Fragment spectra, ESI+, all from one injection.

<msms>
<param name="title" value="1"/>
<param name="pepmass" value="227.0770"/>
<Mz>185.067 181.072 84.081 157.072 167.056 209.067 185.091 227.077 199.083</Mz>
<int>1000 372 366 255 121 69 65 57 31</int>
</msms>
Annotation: [M+H]+ of C8H10N4O4, probably 5-Acetylamino-6-formylamino-3-methyluracil, CC(=O)Nc1c(NC=O)[nH]c(=O)n(C)c1=O. Likely class: Organonitrogen compounds. Estimated probability 0.78. tR 344 s.
Peak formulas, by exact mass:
m/z 84.081 C5H10N+
m/z 157.072 C5H9N4O2+ (C3H2O2 lost)
m/z 167.056 C6H7N4O2+ (C2H4O2 lost)
m/z 181.072 C7H9N4O2+ (CH2O2 lost)
m/z 185.067 C6H9N4O3+ (C2H2O lost)
m/z 209.067 C8H9N4O3+ (H2O lost)
m/z 227.077 C8H11N4O4+ precursor
Candidates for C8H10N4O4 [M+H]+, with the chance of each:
5-Acetylamino-6-formylamino-3-methyluracil, CC(=O)Nc1c(NC=O)[nH]c(=O)n(C)c1=O (0.78)
not listed (0.22)

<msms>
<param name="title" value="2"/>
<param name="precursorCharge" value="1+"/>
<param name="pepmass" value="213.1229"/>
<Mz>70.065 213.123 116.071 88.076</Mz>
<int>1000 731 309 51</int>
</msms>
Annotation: Tentatively Pro-Pro, O=C(O)C1CCCN1C(=O)C1CCCN1 or a related isomer (C10H16N2O3, [M+H]+). Estimated probability 0.61. tR 344 s.
Peak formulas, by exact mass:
m/z 70.065 C4H8N+
m/z 88.076 C4H10NO+
m/z 116.071 C5H10NO2+ (C5H7NO lost)
m/z 213.123 C10H17N2O3+ precursor
Candidates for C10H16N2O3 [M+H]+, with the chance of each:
Pro-Pro, O=C(O)C1CCCN1C(=O)C1CCCN1 (0.61)
not listed (0.39)

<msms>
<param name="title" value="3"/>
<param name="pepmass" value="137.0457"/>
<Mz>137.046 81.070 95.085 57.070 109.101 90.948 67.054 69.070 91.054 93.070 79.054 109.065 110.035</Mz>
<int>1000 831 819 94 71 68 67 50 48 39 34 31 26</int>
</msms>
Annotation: Likely formula C5H4N4O ([M+H]+, ion C5H5N4O+). Much of the strong signal is not assigned to this ion. tR 344 s.

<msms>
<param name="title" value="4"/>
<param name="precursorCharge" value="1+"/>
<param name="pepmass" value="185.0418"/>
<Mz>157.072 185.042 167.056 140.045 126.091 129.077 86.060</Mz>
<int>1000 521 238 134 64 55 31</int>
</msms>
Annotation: Ion formula probably C6H10NaO5+. Another ion of the same compound would help confirm this. tR 345 s.

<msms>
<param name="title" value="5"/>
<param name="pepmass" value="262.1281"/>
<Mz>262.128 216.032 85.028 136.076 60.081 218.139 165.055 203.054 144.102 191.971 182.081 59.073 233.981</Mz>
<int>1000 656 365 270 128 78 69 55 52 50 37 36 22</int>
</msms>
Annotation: The ion is C11H20NO6+. Likely class: Fatty Acyls. Estimated probability 0.99. tR 345 s.
Peak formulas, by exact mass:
m/z 60.081 C3H10N+
m/z 85.028 C4H5O2+
m/z 136.076 C8H10NO+
m/z 144.102 C7H14NO2+
m/z 165.055 C9H9O3+ (C2H11NO3 lost)
m/z 182.081 C9H12NO3+ (C2H8O3 lost)
m/z 203.054 C8H11O6+ (C3H9N lost)
m/z 218.139 C10H20NO4+ (CO2 lost)
m/z 262.128 C11H20NO6+ precursor

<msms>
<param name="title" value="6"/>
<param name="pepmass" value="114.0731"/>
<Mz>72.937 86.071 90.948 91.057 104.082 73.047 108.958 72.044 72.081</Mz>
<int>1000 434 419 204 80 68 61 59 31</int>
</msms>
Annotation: Formula: undetermined. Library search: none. tR 346 s.

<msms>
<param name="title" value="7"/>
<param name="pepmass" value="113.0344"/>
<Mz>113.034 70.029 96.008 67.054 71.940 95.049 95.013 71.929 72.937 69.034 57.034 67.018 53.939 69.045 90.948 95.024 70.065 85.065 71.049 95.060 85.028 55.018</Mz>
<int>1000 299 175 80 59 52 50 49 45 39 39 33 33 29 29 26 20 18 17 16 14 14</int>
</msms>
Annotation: [M+H]+ of C4H4N2O2, probably Uracil, O=c1cc[nH]c(=O)[nH]1. Estimated probability 0.78. tR 346 s.
Peak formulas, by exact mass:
m/z 55.018 C3H3O+ (CH2N2O lost)
m/z 57.034 C3H5O+ (CN2O lost)
m/z 69.045 C3H5N2+ (CO2 lost)
m/z 70.029 C3H4NO+ (HNCO lost)
m/z 95.024 C4H3N2O+ (H2O lost)
m/z 96.008 C4H2NO2+ (NH3 lost)
m/z 113.034 C4H5N2O2+ precursor
Candidates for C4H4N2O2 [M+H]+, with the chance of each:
Uracil, O=c1cc[nH]c(=O)[nH]1 (0.78)
not listed (0.22)

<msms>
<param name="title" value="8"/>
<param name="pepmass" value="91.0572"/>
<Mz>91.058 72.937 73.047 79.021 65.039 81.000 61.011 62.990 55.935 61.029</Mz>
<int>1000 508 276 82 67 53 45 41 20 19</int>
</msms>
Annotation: Mass differences fit H2O to 73.047. Formula: undetermined. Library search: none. tR 346 s.

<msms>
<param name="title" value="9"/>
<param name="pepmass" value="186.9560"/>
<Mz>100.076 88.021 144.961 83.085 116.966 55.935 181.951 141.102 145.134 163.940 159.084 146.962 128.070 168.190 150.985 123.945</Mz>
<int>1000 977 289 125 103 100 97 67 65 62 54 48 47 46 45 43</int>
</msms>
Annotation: Likely inorganic or metal-containing ion. A better scan would help confirm this. Estimated probability 0.78. tR 346 s.

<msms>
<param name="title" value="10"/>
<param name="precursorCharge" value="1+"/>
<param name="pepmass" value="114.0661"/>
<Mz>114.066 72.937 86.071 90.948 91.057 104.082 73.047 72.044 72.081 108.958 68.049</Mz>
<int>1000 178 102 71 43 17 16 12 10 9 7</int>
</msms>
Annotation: Ion formula probably C4H8N3O+. Possibly formed in the source. tR 347 s.

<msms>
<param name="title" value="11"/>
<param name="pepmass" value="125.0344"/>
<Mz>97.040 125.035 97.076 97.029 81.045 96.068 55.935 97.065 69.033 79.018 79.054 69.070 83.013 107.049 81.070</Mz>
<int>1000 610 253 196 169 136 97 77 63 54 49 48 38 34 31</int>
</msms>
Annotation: [M+H]+ of C5H4N2O2; best candidate, uncertain: Pyrazinoic acid, O=C(O)c1cnccn1. Estimated probability 0.70. tR 347 s.
Peak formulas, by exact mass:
m/z 69.033 C4H5O+ (CN2O lost)
m/z 81.045 C4H5N2+ (CO2 lost)
m/z 97.040 C4H5N2O+ (CO lost)
m/z 125.035 C5H5N2O2+ precursor
Candidates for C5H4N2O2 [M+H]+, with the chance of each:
Pyrazinoic acid, O=C(O)c1cnccn1 (0.70)
7-hydroxy-1,4-diazepin-5-one, O=c1cc(O)nccn1 (0.07)
1,6-dihydrofuro[3,4-d]imidazol-4-one, O=C1OCc2[nH]cnc21 (0.04)
not listed (0.19)

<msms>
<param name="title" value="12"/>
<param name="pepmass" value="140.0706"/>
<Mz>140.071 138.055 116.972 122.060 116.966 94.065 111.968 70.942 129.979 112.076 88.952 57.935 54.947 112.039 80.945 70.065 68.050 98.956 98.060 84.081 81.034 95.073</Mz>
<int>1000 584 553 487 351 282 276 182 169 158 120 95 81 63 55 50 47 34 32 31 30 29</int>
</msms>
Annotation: The ion is C7H10NO2+. tR 347 s.

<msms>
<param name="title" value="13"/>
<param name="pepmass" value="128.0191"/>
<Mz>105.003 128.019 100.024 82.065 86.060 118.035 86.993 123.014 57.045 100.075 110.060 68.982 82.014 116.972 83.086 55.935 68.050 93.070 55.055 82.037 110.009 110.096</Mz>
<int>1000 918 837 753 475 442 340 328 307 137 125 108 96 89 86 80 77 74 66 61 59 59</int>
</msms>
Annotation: Probably not a sample metabolite as such: magnesium adduct ion, MgC3H6NO3+. Estimated probability 0.67. tR 347 s.

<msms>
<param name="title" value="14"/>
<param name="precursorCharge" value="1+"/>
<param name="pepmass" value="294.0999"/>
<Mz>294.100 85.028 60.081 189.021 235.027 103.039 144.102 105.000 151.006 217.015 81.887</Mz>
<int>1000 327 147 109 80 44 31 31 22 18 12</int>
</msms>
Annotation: Likely formula C11H19NO6S ([M+H]+, ion C11H20NO6S+). Estimated probability 0.88. tR 349 s.
Peak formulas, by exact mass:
m/z 60.081 C3H10N+
m/z 85.028 C4H5O2+
m/z 103.039 C4H7O3+
m/z 105.000 C3H5O2S+
m/z 144.102 C7H14NO2+
m/z 151.006 C4H7O4S+
m/z 189.021 C7H9O4S+
m/z 235.027 C8H11O6S+ (C3H9N lost)
m/z 294.100 C11H20NO6S+ precursor
Candidates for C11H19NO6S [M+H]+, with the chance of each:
C[N+](C)(C)CC(CC(=O)[O-])OC(=O)CSCC(=O)O (in silico) (0.20)
not listed (0.80)

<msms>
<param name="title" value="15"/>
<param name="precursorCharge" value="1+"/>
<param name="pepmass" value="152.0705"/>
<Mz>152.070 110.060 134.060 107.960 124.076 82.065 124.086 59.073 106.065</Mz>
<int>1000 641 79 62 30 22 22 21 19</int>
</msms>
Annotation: [M+H]+ of C8H9NO2, probably Acetaminophen, CC(=O)Nc1ccc(O)cc1. Estimated probability 0.72. tR 350 s.
Peak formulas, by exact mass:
m/z 110.060 C6H8NO+ (C2H2O lost)
m/z 124.076 C7H10NO+ (CO lost)
m/z 134.060 C8H8NO+ (H2O lost)
m/z 152.070 C8H10NO2+ precursor
Candidates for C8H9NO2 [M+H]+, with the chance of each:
Acetaminophen, CC(=O)Nc1ccc(O)cc1 (0.72)
not listed (0.28)

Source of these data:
Sample origin: Homo sapiens
Method: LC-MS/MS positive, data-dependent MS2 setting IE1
Material: urine
Treatment: nonsmokers
Dataset: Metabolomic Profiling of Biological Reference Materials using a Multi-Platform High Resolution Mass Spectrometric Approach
